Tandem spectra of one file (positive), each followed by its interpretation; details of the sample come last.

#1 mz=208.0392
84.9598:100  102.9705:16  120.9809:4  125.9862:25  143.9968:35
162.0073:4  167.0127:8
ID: Probably not a sample metabolite as such: calcium adduct ion, CaC7H10N3O2+. Confidence 0.80. Eluted at 495 s.

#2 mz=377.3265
57.0701:61 [C4H9+]  71.0856:59 [C5H11+]  85.1013:37 [C6H13+]  89.0599:100  99.1170:5 [C7H15+]
107.0707:8 [C4H11O3+]  133.0859:48  151.0965:7 [C6H15O4+]  177.1123:8  195.1225:56 [C8H19O5+]
ID: [M+H]+ of C21H44O5; a weak lead is 2-[2-[2-(2-tridecoxyethoxy)ethoxy]ethoxy]ethanol, CCCCCCCCCCCCCOCCOCCOCCOCCO or something close to it. Likely class: Organooxygen compounds. Confidence 0.58. Eluted at 570 s.
Candidates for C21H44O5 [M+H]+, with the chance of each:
2-[2-[2-(2-tridecoxyethoxy)ethoxy]ethoxy]ethanol, CCCCCCCCCCCCCOCCOCCOCCOCCO: 0.58
not listed: 0.42

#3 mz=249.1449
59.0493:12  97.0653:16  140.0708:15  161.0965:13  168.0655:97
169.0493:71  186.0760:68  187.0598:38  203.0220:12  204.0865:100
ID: Precursor loses C2H7N to 204.0865. By mass alone: 97.0653 C6H9O+, 59.0493 C3H7O+. Formula: undetermined. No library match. Eluted at 126 s.

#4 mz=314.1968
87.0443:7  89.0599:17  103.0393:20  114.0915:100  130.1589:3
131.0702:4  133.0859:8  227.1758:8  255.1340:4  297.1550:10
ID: Formula candidates: C16H28NO5+ (score 0.51, explains 73%). Assuming C16H28NO5+: main product ions: 133.0859 C6H13O3+, 131.0702 C6H11O3+, 114.0915 C6H12NO+, 103.0393 C4H7O3+, 89.0599 C4H9O2+, 87.0443 C4H7O2+. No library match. Eluted at 179 s.

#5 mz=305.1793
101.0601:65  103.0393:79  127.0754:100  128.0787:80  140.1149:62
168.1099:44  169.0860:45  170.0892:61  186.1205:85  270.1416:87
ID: Ion formula C14H26NO6+; adduct and structure open. The selected precursor is its M+1 isotope peak. Eluted at 205 s.

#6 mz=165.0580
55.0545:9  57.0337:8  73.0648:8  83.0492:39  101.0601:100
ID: Formula candidates: C6H13O3S+ (score 0.87, explains 82%). If right, neutral C6H12O3S, [M+H]+. Assuming C6H13O3S+: fragment formulas: 101.0601 C5H9O2+, 83.0492 C5H7O+, 73.0648 C4H9O+, 57.0337 C3H5O+, 55.0545 C4H7+. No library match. Eluted at 76 s.

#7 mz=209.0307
69.0573:1  93.0085:1  114.0551:1  115.0629:2  120.0193:3
150.0631:1  164.0088:2  181.0354:32 [C6H5N4O3+ (loss of CO)]  182.0194:11 [C6H4N3O4+ (loss of HCN)]  209.0304:100 [C7H5N4O4+ (precursor)]
ID: [M+H]+ of C7H4N4O4; a weak lead is 2,4-dihydroxy-6-pteridinecarboxylic acid, O=C(O)c1cnc2[nH]c(=O)[nH]c(=O)c2n1 or something close to it. Confidence 0.51. Eluted at 77 s.
Candidates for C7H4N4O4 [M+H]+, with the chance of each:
2,4-dihydroxy-6-pteridinecarboxylic acid, O=C(O)c1cnc2[nH]c(=O)[nH]c(=O)c2n1: 0.41
2,4-dioxo-1H-pteridine-7-carboxylic acid, O=C(O)c1cnc2c(=O)[nH]c(=O)[nH]c2n1: 0.21
4,7-dioxo-3,8-dihydropteridine-6-carboxylic acid, O=C(O)c1nc2c(=O)[nH]cnc2[nH]c1=O: 0.04
not listed: 0.34

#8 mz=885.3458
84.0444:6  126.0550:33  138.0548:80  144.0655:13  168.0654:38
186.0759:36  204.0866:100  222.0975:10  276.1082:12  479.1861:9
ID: By mass alone: 144.0655 C6H10NO3+, 84.0444 C4H6NO+. Formula: undetermined. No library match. Eluted at 74 s.

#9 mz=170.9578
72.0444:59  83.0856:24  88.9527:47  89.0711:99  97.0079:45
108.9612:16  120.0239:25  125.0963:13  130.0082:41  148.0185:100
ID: Formula: undetermined. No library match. Eluted at 45 s.

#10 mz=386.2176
74.0964:100 [C4H12N+]  97.0651:78 [C6H9O+]  99.0807:59 [C6H11O+]  109.0650:41 [C7H9O+]  113.0599:58 [C6H9O2+]
115.0755:77 [C6H11O2+]  123.0805:37 [C8H11O+]  127.0753:99 [C7H11O2+]  169.0858:56 [C9H13O3+]  371.2051:42
ID: Ion formula probably C19H32NO7+. Confidence 0.81. Eluted at 324 s.

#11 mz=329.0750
98.9845:100 [C2H4KO2+]  174.9920:11  176.9892:7  226.8936:3  264.8737:7
282.8841:4  329.0746:80 [C11H18KN2O7+ (precursor)]
ID: [M+K]+ of C11H18N2O7; a weak lead is CC(O)C(=O)NC(C)C(=O)NC(CCC(=O)O)C(=O)O or something close to it. Another ion of the same compound would help confirm this. Confidence 0.61. Eluted at 129 s.

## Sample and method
Source given for the study: Cyanobacteria
Acquired on: Q Exactive
Preparation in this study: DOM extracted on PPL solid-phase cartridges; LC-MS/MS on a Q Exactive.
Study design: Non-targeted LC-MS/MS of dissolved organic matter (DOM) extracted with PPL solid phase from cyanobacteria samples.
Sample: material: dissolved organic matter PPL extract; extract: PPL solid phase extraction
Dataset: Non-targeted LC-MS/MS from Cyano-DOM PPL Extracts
